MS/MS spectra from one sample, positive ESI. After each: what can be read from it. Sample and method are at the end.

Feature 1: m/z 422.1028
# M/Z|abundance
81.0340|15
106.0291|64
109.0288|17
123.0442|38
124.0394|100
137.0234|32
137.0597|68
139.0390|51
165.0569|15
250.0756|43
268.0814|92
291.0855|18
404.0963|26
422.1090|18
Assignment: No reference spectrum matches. Tentative formulas, best first: C18H20N3O7S+, score 0.14. Low-mass fragments fit 139.0390 C7H7O3+, 124.0394 C6H6NO2+, 123.0442 C7H7O2+, 109.0288 C6H5O2+, 81.0340 C5H5O+. Eluted at 2.2 min.

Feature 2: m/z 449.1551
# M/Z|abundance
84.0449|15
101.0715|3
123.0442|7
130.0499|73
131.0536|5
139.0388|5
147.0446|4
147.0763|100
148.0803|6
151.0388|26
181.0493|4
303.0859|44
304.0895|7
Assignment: Ion C21H25N2O9+, likely [M+H]+ of C21H24N2O9; structure open. Estimated probability 0.88. Eluted at 1.6 min.
Ranked candidates for C21H24N2O9 [M+H]+: NC(=O)CCC(NCc1c(O)cc(O)c2c1OC(c1ccc(O)c(O)c1)C(O)C2)C(=O)O (in silico), p=0.15; other, p=0.85
Fragment ions: m/z 84.0449 C4H6NO+; m/z 123.0442 C7H7O2+; m/z 130.0499 C5H8NO3+; m/z 139.0388 C7H7O3+; m/z 147.0763 C5H11N2O3+; m/z 151.0388 C8H7O3+; m/z 303.0859 C16H15O6+

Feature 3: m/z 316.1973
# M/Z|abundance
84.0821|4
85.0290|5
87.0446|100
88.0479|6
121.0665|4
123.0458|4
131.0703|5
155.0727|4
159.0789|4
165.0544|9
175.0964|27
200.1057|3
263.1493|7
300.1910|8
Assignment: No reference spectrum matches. No formula scored well. Low-mass fragments fit 87.0446 C4H7O2+. Eluted at 1.5 min.

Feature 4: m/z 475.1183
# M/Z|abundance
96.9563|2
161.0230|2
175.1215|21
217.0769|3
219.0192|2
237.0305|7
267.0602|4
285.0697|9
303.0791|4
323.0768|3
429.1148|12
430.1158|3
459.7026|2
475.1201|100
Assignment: Ion formula probably C21H24NaO11+. Another ion of the same compound would help confirm this. Eluted at 1.3 min.

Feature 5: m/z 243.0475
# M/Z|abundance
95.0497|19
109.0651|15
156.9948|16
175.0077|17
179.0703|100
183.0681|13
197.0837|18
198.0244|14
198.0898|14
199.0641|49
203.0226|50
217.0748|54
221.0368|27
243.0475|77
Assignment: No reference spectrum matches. No formula scored well. Eluted at 1.1 min.

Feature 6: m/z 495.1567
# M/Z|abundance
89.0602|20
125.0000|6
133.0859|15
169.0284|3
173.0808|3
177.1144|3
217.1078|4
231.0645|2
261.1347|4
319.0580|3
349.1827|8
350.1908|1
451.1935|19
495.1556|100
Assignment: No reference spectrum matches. No formula scored well. Low-mass fragments fit 133.0859 C6H13O3+, 89.0602 C4H9O2+. Eluted at 1.7 min.

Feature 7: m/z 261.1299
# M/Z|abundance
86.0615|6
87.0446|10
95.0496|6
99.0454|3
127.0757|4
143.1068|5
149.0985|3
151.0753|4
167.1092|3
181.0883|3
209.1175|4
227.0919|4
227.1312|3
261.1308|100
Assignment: Ion formula probably C10H22NaO6+. Another ion of the same compound would help confirm this. Eluted at 1.5 min.

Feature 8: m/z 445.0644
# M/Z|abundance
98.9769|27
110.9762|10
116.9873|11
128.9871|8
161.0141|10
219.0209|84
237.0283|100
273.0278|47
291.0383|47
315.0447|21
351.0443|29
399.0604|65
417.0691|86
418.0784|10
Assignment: Reads as metal adduct ion. Estimated probability 0.63. Eluted at 1.3 min.

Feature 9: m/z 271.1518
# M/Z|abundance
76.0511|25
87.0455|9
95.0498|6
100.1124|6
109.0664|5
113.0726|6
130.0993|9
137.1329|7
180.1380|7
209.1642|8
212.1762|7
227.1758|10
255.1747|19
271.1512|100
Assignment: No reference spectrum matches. No formula scored well. Low-mass fragments fit 100.1124 C6H14N+. Eluted at 1.6 min.

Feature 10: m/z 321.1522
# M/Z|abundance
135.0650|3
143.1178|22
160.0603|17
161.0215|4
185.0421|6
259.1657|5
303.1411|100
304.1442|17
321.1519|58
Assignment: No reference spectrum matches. Tentative formulas, best first: C10H21N6O6+, score 0.31. Low-mass fragments fit 143.1178 C7H15N2O+. Eluted at 1.6 min.

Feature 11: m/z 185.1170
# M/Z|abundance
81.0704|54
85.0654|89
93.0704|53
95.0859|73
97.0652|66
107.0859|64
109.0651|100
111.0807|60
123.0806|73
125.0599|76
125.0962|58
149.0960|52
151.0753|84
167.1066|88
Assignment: Ion C10H17O3+, likely [M+H]+ of C10H16O3; structure open. Estimated probability 0.85. Eluted at 1.5 min.
Fragment ions: m/z 81.0704 C6H9+; m/z 85.0654 C5H9O+; m/z 93.0704 C7H9+ (loss of C3H8O3); m/z 95.0859 C7H11+ (loss of C3H6O3); m/z 97.0652 C6H9O+ (loss of C4H8O2); m/z 107.0859 C8H11+ (loss of C2H6O3); m/z 109.0651 C7H9O+ (loss of C3H8O2); m/z 111.0807 C7H11O+ (loss of C3H6O2); m/z 125.0599 C7H9O2+ (loss of C3H8O); m/z 149.0960 C10H13O+ (loss of 2 H2O); m/z 151.0753 C9H11O2+ (loss of CH6O); m/z 167.1066 C10H15O2+ (loss of H2O)

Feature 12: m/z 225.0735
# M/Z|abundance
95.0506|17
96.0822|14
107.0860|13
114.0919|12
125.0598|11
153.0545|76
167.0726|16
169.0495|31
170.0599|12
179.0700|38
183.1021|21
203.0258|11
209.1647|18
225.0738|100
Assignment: Ion formula probably C9H14NaO5+. Another ion of the same compound would help confirm this. Eluted at 1.2 min.

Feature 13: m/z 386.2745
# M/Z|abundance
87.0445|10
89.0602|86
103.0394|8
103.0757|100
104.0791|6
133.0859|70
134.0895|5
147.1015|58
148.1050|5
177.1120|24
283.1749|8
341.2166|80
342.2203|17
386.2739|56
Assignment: Ion C17H40NO8+, likely [M+NH4]+ of C17H36O8; structure open. Estimated probability 0.81. Eluted at 2.3 min.
Fragment ions: m/z 87.0445 C4H7O2+; m/z 89.0602 C4H9O2+; m/z 103.0394 C4H7O3+; m/z 103.0757 C5H11O2+; m/z 133.0859 C6H13O3+; m/z 147.1015 C7H15O3+; m/z 177.1120 C8H17O4+; m/z 283.1749 C12H27O7+; m/z 341.2166 C15H33O8+ (loss of C2H7N); m/z 386.2739 precursor

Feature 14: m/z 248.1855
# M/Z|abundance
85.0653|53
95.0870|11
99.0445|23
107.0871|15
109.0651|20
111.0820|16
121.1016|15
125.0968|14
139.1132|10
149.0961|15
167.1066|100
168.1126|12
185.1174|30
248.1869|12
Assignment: Ion C12H26NO4+, likely [M+NH4]+ of C12H22O4; structure open. Estimated probability 0.84. Eluted at 1.7 min.
Fragment ions: m/z 85.0653 C5H9O+; m/z 99.0445 C5H7O2+; m/z 109.0651 C7H9O+; m/z 121.1016 C9H13+; m/z 149.0961 C10H13O+ (loss of C2H13NO3); m/z 167.1066 C10H15O2+ (loss of C2H11NO2); m/z 185.1174 C10H17O3+ (loss of C2H9NO); m/z 248.1869 precursor

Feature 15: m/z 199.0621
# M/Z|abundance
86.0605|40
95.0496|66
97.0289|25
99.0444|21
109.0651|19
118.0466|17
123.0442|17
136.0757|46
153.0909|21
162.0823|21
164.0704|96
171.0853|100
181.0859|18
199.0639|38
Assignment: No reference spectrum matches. No formula scored well. Low-mass fragments fit 136.0757 C8H10NO+, 123.0442 C7H7O2+, 109.0651 C7H9O+, 99.0444 C5H7O2+, 97.0289 C5H5O2+, 95.0496 C6H7O+, 86.0605 C4H8NO+. Eluted at 1.2 min.

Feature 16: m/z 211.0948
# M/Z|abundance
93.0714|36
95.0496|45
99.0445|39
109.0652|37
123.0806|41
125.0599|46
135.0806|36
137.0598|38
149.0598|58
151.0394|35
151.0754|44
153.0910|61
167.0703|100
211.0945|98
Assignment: Ion formula probably C9H16NaO4+. The call may need more than this one scan. Eluted at 1.5 min.

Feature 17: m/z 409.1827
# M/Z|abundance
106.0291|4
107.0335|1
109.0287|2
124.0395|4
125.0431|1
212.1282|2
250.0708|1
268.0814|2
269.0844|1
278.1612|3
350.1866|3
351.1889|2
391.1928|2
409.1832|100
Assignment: The ion is C16H34KO9+. Another ion of the same compound would help confirm this. Eluted at 2.1 min.

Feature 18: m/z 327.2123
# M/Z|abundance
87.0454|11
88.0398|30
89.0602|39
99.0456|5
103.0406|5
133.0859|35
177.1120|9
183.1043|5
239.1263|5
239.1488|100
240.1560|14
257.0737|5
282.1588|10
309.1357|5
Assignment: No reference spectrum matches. Tentative formulas, best first: C13H31N2O7+, score 0.11. Low-mass fragments fit 133.0859 C6H13O3+, 89.0602 C4H9O2+, 88.0398 C3H6NO2+. Eluted at 1.7 min.

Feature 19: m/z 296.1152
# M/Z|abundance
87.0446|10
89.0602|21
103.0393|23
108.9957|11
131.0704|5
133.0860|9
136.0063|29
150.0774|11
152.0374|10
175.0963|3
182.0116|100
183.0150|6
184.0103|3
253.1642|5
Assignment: Ion C11H22NO6S+, likely [M+H]+ of C11H21NO6S; structure open. Estimated probability 0.76. Eluted at 1.8 min.
Ranked candidates for C11H21NO6S [M+H]+: CCCCCC(=O)CC(NCCS(=O)(=O)O)C(=O)O (in silico), p=0.15; other, p=0.85
Fragment ions: m/z 87.0446 C4H7O2+; m/z 89.0602 C4H9O2+; m/z 103.0393 C4H7O3+; m/z 108.9957 C2H5O3S+; m/z 131.0704 C6H11O3+; m/z 133.0860 C6H13O3+; m/z 136.0063 C3H6NO3S+; m/z 152.0374 C4H10NO3S+; m/z 182.0116 C4H8NO5S+

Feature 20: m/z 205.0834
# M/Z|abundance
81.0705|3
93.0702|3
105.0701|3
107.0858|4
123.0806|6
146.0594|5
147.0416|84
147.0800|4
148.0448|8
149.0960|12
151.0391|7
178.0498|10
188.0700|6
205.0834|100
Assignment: Ion formula probably C10H14NaO3+. Estimated probability 0.87. Eluted at 1.6 min.
Fragment ions: m/z 93.0702 C7H9+; m/z 107.0858 C8H11+ (loss of C2H3NaO3); m/z 147.0416 C7H8NaO2+ (loss of C3H6O); m/z 147.0800 C10H11O+ (loss of H3NaO2); m/z 205.0834 precursor

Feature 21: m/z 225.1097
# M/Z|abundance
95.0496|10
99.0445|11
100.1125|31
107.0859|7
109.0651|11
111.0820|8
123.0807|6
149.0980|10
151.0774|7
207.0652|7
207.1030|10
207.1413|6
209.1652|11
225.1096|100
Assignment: Ion formula probably C10H18NaO4+. This scan alone may not settle the call. Eluted at 1.6 min.

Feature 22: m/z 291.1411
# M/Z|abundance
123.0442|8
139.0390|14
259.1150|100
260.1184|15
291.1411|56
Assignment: Ion formula probably C11H24NaO7+. Another ion of the same compound would help confirm this. Estimated probability 0.59. Eluted at 1.6 min.
Fragment ions: m/z 123.0442 C7H7O2+; m/z 139.0390 C7H7O3+; m/z 259.1150 C10H20NaO6+ (loss of CH4O); m/z 291.1411 precursor

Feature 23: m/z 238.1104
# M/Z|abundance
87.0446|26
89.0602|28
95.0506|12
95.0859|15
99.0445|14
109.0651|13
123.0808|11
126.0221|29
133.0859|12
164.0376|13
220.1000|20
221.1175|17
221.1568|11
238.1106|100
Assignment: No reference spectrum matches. Tentative formulas, best first: C9H20NO4S+, score 0.58. Top candidate: [M+H]+ of C9H19NO4S. Under C9H20NO4S+: fragment formulas: 220.1000 C9H18NO3S+, 164.0376 C5H10NO3S+, 133.0859 C6H13O3+, 126.0221 C2H8NO3S+, 109.0651 C7H9O+, 99.0445 C5H7O2+, 95.0859 C7H11+, 89.0602 C4H9O2+, 87.0446 C4H7O2+. Neutral losses: H2O to 220.1000. Eluted at 1.9 min.

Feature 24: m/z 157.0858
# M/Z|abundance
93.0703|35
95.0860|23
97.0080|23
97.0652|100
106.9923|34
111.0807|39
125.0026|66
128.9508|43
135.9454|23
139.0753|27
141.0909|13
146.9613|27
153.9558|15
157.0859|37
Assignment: Ion C8H13O3+, likely [M+H]+ of C8H12O3; structure open. Eluted at 1.5 min.

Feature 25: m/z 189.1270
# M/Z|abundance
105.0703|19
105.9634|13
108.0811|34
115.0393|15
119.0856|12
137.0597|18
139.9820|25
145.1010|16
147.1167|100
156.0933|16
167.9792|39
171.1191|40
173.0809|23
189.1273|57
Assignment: The ion is C13H17O+. Eluted at 1.4 min.

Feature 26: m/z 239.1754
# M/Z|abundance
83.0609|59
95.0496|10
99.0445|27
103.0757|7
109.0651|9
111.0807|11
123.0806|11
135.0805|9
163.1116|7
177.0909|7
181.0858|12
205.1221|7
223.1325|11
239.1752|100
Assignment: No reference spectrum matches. Tentative formulas, best first: C13H23N2O2+, score 0.29. Low-mass fragments fit 135.0805 C9H11O+, 111.0807 C7H11O+, 109.0651 C7H9O+, 103.0757 C5H11O2+, 99.0445 C5H7O2+, 95.0496 C6H7O+, 83.0609 C4H7N2+. Eluted at 2.2 min.

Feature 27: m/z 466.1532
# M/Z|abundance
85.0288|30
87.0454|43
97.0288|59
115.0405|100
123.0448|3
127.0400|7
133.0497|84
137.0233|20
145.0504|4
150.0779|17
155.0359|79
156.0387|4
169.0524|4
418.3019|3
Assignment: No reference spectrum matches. No formula scored well. Low-mass fragments fit 97.0288 C5H5O2+, 85.0288 C4H5O2+. Eluted at 1.4 min.

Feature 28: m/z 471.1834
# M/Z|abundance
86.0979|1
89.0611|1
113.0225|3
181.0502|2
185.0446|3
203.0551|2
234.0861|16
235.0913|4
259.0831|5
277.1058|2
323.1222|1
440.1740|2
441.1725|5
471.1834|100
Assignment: Ion C20H32NaO11+, likely [M+Na]+ of C20H32O11; structure open. This scan alone may not settle the call. Estimated probability 0.89. Eluted at 2.2 min.
Fragment ions: m/z 113.0225 C5H5O3+; m/z 181.0502 C9H9O4+; m/z 185.0446 C8H9O5+; m/z 203.0551 C8H11O6+; m/z 234.0861 C11H15NaO4+•; m/z 277.1058 C13H18NaO5+; m/z 441.1725 C19H30NaO10+ (loss of CH2O); m/z 471.1834 precursor

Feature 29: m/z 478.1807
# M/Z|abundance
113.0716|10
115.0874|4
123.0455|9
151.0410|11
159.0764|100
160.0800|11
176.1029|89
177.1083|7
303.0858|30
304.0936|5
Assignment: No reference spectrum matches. No formula scored well. Low-mass fragments fit 159.0764 C6H11N2O3+, 113.0716 C5H9N2O+. Eluted at 1.6 min.

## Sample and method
Instrument: Q Exactive
Study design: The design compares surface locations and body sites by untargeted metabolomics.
This injection: run type: blank
Data set: MS Human habitat Group 3
